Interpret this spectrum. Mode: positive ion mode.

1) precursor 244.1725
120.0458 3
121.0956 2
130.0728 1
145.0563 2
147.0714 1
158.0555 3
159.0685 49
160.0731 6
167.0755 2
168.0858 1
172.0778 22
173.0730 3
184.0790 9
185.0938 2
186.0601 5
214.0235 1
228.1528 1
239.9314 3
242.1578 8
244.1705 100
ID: Ion C16H22NO+, likely [M+H]+ of C16H21NO; structure open. Retention time: 239 s.

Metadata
Sample origin: Pseudomonas aeruginosa
MS platform: microTOF LC
Preparation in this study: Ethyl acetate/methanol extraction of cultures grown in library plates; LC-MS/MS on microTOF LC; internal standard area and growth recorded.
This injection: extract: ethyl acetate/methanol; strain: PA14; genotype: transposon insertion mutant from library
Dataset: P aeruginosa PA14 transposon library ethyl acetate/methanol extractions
Tags: proteomics
